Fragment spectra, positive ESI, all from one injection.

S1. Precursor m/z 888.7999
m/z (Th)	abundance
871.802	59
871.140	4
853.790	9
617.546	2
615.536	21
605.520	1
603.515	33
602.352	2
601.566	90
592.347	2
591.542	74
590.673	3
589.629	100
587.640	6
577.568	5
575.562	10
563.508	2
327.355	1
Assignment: Ion formula probably C56H106NO6+. Elutes at 1668 s.

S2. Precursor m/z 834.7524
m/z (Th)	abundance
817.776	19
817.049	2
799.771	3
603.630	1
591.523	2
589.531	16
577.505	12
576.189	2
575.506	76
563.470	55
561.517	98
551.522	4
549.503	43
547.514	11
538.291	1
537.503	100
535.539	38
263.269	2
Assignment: Ion formula C52H100NO6+; adduct and structure open. Elutes at 1639 s.

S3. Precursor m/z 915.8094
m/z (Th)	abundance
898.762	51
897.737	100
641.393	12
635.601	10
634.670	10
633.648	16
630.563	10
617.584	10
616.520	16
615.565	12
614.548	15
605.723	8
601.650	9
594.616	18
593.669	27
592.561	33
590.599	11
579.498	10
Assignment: Ion formula probably C57H107N2O6+. This ion alone may not settle the call. Elutes at 1653 s.

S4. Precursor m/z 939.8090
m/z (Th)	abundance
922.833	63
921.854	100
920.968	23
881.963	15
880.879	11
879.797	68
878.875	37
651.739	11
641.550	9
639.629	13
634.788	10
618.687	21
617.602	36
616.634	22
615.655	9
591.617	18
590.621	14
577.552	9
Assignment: Ion formula probably C59H107N2O6+. This ion alone may not settle the call. Elutes at 1637 s.

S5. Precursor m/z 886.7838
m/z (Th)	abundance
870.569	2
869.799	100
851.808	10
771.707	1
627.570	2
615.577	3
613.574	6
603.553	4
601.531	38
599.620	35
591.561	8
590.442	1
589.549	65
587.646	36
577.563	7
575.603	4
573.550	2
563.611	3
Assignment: Ion formula C56H104NO6+; adduct and structure open. A better scan would help confirm this. Much of the strong signal is not assigned to this ion. Elutes at 1643 s.

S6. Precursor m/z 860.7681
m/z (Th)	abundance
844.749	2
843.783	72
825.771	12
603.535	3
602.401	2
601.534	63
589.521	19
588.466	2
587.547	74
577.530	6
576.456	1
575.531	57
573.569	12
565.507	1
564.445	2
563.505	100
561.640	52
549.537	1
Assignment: Ion formula C54H102NO6+; adduct and structure open. Elutes at 1639 s.

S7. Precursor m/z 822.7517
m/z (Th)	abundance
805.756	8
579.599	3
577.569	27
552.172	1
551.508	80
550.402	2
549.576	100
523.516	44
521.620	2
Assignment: Ion formula probably C51H100NO6+. Elutes at 1658 s.

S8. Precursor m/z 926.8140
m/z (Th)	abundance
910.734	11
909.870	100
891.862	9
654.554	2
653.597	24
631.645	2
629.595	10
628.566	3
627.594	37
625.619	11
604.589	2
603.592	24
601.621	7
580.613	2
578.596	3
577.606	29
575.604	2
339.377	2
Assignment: Ion formula probably C59H108NO6+. A better scan would help confirm this. Much of the strong signal is not assigned to this ion. Elutes at 1663 s.

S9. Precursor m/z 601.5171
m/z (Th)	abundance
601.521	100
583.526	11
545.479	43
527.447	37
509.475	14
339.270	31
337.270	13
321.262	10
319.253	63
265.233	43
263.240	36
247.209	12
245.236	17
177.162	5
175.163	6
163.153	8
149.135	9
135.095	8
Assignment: Ion formula probably C39H69O4+. Much of the strong signal is not assigned to this ion. Elutes at 1656 s.

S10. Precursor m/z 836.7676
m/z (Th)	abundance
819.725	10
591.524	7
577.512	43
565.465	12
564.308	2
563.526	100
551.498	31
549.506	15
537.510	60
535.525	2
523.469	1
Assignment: Ion formula C52H102NO6+; adduct and structure open. Class: Glycerolipids. A better scan would help confirm this. Estimated probability 0.96. Elutes at 1666 s.

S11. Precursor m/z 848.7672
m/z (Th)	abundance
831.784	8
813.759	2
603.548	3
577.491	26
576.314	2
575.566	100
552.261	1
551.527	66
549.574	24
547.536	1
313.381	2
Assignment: Ion formula probably C53H102NO6+. A better scan would help confirm this. Elutes at 1658 s.

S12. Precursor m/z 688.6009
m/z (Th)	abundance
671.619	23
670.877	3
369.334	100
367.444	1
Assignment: Ion formula probably C47H78NO2+. Much of the strong signal is not assigned to this ion. Elutes at 1652 s.

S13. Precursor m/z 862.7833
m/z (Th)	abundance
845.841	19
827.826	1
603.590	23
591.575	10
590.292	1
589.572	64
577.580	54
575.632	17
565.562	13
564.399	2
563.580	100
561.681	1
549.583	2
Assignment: Ion formula C54H104NO6+; adduct and structure open. A better scan would help confirm this. Elutes at 1665 s.

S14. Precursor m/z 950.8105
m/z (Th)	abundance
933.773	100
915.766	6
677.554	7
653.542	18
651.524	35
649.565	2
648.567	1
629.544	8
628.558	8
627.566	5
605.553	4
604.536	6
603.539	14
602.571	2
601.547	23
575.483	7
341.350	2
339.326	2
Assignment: Ion formula probably C61H108NO6+. A better scan would help confirm this. Elutes at 1642 s.

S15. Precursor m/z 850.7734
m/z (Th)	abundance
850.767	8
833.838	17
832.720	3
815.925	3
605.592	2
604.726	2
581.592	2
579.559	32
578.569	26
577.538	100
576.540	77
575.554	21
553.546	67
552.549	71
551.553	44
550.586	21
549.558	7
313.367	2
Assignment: Ion formula probably C53H102NO6+. The selected precursor is its M+2 isotope peak. Elutes at 1661 s.

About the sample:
Species: Homo sapiens
Preparation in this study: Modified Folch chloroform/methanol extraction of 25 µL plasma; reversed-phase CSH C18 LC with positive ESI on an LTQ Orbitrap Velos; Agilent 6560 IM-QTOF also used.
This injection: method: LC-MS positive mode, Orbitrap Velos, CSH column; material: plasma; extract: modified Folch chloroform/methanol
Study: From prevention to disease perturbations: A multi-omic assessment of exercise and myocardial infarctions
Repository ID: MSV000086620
